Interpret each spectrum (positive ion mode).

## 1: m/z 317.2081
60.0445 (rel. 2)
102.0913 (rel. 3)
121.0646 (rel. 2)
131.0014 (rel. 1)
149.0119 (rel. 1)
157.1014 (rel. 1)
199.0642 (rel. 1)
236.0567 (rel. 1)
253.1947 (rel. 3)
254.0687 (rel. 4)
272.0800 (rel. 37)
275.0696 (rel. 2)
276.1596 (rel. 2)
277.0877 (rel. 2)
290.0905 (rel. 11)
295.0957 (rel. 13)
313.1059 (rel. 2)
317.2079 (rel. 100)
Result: Ion formula probably C18H30NaO3+. A better scan would help confirm this. tR 6.7 min.

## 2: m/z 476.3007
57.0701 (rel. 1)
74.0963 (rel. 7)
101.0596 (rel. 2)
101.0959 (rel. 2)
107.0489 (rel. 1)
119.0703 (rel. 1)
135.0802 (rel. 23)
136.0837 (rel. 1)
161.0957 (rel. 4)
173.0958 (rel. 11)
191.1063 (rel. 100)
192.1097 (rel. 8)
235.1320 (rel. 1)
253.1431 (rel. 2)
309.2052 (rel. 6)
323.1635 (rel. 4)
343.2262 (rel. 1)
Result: [M+NH4]+ of C27H38O6, probably CCCCOCCOCC(O)COc1ccc(C(C)(C)c2ccc(OCC3CO3)cc2)cc1. Likely class: Benzene and substituted derivatives. (p = 0.78). tR 6.7 min.
Peaks:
135.0802 C9H11O+
173.0958 C12H13O+
191.1063 C12H15O2+
309.2052 C18H29O4+
Ranked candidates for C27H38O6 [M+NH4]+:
CCCCOCCOCC(O)COc1ccc(C(C)(C)c2ccc(OCC3CO3)cc2)cc1, p=0.78
none of these, p=0.22

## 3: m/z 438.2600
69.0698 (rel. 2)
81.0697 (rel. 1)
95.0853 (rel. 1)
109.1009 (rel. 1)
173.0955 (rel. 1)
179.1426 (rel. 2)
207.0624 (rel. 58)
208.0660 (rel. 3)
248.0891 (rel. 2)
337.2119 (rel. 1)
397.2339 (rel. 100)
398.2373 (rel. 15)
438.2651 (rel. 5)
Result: C25H37NNaO4+; most likely C25H37NO4 as [M+Na]+. No structure assigned. Another ion of the same compound would help confirm this. (p = 0.87). tR 6.7 min.
Peaks:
207.0624 C9H12NaO4+
397.2339 C23H34NaO4+
438.2651 C25H37NNaO4+ (precursor)

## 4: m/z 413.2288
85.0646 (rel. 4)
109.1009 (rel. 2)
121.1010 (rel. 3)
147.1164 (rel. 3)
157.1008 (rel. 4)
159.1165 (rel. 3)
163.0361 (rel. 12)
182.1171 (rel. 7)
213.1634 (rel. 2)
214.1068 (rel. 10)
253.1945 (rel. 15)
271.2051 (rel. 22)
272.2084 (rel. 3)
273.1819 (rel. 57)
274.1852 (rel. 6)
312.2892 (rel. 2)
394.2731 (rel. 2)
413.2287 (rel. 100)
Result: C23H34NaO5+; most likely C23H34O5 as [M+Na]+. No structure assigned. (p = 0.77). tR 6.7 min.
Peaks:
85.0646 C5H9O+
109.1009 C8H13+
121.1010 C9H13+
147.1164 C11H15+
157.1008 C12H13+
159.1165 C12H15+
163.0361 C7H8NaO3+
253.1945 C19H25+
271.2051 C19H27O+
273.1819 C16H26NaO2+
413.2287 C23H34NaO5+ (precursor)

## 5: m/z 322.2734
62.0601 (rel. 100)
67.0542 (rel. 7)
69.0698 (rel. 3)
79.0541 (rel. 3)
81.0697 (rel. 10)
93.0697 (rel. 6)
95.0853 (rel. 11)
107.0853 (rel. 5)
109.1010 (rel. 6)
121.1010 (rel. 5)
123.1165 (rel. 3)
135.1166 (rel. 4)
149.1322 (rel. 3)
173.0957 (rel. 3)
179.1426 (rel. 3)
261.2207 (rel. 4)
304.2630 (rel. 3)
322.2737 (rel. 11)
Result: A weak lead: NAE 18:3, C20H35NO2, [M+H]+. (p = 0.98). tR 6.7 min.
Peaks:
62.0601 C2H8NO+
67.0542 C5H7+
81.0697 C6H9+
93.0697 C7H9+
95.0853 C7H11+
107.0853 C8H11+
109.1010 C8H13+
121.1010 C9H13+
135.1166 C10H15+
322.2737 C20H36NO2+ (precursor)

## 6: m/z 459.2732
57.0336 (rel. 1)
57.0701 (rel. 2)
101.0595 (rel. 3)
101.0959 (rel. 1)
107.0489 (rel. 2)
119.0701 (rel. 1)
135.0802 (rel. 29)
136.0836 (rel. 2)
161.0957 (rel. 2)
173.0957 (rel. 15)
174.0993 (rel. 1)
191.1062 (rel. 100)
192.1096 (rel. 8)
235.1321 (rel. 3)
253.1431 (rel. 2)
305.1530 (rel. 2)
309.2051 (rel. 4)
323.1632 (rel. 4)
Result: [M+H]+ of C27H38O6, probably CCCCOCCOCC(O)COc1ccc(C(C)(C)c2ccc(OCC3CO3)cc2)cc1. Likely class: Benzene and substituted derivatives. (p = 0.71). tR 6.7 min.
Peaks:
135.0802 C9H11O+
173.0957 C12H13O+
191.1062 C12H15O2+
309.2051 C18H29O4+
Ranked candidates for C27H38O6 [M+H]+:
CCCCOCCOCC(O)COc1ccc(C(C)(C)c2ccc(OCC3CO3)cc2)cc1, p=0.71
none of these, p=0.29

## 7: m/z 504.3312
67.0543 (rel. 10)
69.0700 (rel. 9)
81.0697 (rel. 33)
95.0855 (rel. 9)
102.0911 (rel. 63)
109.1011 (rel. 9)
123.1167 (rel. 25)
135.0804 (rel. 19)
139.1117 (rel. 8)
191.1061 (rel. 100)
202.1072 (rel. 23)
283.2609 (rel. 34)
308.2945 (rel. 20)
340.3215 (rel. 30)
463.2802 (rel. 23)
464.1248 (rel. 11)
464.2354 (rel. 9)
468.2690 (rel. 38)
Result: Ion formula probably C29H46NO6+. A better scan would help confirm this. (p = 0.81). tR 6.7 min.
Peaks:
67.0543 C5H7+
69.0700 C5H9+
81.0697 C6H9+
95.0855 C7H11+
102.0911 C5H12NO+
109.1011 C8H13+
123.1167 C9H15+
135.0804 C9H11O+
139.1117 C9H15O+
191.1061 C12H15O2+
202.1072 C9H16NO4+
308.2945 C20H38NO+
340.3215 C21H42NO2+

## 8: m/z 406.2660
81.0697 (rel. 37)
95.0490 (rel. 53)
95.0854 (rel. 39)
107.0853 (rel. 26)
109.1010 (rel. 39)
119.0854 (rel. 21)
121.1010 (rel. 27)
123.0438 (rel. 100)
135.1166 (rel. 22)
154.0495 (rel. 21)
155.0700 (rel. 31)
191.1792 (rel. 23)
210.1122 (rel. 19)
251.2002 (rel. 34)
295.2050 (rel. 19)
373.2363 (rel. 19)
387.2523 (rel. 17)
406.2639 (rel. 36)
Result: Ion formula probably C24H37O5+. The selected precursor is its M+1 isotope peak. (p = 0.89). tR 6.7 min.

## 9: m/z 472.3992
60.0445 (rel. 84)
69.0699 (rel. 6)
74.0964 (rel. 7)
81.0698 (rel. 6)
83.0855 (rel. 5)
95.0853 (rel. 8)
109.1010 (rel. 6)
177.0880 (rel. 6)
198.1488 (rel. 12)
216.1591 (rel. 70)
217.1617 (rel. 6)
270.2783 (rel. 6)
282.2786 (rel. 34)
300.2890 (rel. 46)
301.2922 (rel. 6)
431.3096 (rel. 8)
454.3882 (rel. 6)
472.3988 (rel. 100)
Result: A weak lead: Cer 27:1;O4, C27H53NO5, [M+H]+. (p = 0.68). tR 6.7 min.
Peaks:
60.0445 C2H6NO+
69.0699 C5H9+
74.0964 C4H12N+
81.0698 C6H9+
83.0855 C6H11+
95.0853 C7H11+
109.1010 C8H13+
198.1488 C11H20NO2+
216.1591 C11H22NO3+
270.2783 C17H36NO+
282.2786 C18H36NO+
300.2890 C18H38NO2+
454.3882 C27H52NO4+
472.3988 C27H54NO5+ (precursor)

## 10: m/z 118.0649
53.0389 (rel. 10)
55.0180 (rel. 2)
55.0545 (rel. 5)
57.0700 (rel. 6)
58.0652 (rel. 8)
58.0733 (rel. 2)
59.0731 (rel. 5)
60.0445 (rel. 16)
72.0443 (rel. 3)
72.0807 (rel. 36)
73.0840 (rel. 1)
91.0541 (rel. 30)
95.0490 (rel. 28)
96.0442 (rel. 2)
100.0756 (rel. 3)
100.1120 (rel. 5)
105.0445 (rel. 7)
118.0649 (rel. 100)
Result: Ion formula probably C8H8N+. tR 6.8 min.

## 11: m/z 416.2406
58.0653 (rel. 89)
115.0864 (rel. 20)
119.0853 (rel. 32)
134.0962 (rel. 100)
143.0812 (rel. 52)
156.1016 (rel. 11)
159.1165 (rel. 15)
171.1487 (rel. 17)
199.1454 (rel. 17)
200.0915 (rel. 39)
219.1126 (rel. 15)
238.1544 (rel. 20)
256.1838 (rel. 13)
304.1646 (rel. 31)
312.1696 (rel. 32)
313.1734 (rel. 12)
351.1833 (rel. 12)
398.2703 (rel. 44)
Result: Ion formula C24H34NO5+; adduct and structure open. A better scan would help confirm this. (p = 0.92). tR 6.8 min.
Peaks:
58.0653 C3H8N+
119.0853 C9H11+
134.0962 C9H12N+
156.1016 C8H14NO2+
159.1165 C12H15+
200.0915 C9H14NO4+
351.1833 C22H25NO3+•

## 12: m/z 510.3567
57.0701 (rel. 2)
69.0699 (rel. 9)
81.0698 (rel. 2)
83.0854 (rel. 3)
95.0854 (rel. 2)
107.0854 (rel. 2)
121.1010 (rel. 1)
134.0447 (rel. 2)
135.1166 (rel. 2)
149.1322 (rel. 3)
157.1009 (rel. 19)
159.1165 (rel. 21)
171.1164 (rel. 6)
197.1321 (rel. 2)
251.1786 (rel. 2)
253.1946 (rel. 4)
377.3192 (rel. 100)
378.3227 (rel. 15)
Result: Ion formula probably C32H48NO4+. (p = 0.88). tR 6.8 min.
Peaks:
69.0699 C5H9+
157.1009 C12H13+
159.1165 C12H15+
171.1164 C13H15+
377.3192 C28H41+

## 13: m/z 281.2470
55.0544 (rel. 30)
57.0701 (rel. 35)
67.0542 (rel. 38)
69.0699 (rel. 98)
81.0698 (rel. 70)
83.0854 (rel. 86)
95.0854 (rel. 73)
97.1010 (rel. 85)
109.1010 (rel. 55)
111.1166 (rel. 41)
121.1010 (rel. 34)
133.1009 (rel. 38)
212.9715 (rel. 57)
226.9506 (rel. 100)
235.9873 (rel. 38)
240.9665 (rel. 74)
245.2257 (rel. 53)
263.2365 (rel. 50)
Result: Ion formula C18H33O2+; adduct and structure open. (p = 1.00). tR 6.8 min.
Peaks:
55.0544 C4H7+
57.0701 C4H9+
67.0542 C5H7+
69.0699 C5H9+
81.0698 C6H9+
83.0854 C6H11+
95.0854 C7H11+
97.1010 C7H13+
109.1010 C8H13+
111.1166 C8H15+
121.1010 C9H13+
133.1009 C10H13+
245.2257 C18H29+
263.2365 C18H31O+

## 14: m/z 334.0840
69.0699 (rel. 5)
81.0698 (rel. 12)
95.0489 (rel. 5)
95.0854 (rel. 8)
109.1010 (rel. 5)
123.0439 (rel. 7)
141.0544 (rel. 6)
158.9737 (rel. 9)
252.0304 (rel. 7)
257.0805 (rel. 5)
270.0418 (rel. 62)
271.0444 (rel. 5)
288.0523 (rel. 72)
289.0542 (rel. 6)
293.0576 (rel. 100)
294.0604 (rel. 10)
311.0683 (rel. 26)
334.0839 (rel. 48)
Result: Fragments with one fitting formula: 141.0544 C7H9O3+, 123.0439 C7H7O2+, 109.1010 C8H13+, 95.0854 C7H11+, 81.0698 C6H9+, 69.0699 C5H9+. Formula: undetermined. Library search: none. tR 6.8 min.

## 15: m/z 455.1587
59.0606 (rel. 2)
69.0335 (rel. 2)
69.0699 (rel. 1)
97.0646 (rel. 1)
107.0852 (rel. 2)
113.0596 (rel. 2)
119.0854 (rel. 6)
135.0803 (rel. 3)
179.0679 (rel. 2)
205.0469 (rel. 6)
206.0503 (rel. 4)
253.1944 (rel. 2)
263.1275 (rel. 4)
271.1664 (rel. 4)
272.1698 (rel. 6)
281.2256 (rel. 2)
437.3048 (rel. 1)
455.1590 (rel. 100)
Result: C24H29ClNaO5+; most likely C24H29ClO5 as [M+Na]+. No structure assigned. A better scan would help confirm this. (p = 0.75). tR 6.8 min.
Peaks:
69.0335 C4H5O+
69.0699 C5H9+
97.0646 C6H9O+
107.0852 C8H11+
113.0596 C6H9O2+
119.0854 C9H11+
135.0803 C9H11O+
179.0679 C8H12NaO3+
205.0469 C9H10NaO4+
253.1944 C19H25+
263.1275 C15H19O4+
271.1664 C16H24NaO2+
281.2256 C21H29+
455.1590 C24H29ClNaO5+ (precursor)

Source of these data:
Organism: Alternaria
Mass spectrometer: Q Exactive
Preparation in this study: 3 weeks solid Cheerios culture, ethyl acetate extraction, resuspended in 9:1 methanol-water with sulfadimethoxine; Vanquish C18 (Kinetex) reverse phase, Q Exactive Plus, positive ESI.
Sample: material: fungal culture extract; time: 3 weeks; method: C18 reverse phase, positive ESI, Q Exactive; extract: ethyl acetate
Project: Chemical and Genetic Fungal Diversity
Repository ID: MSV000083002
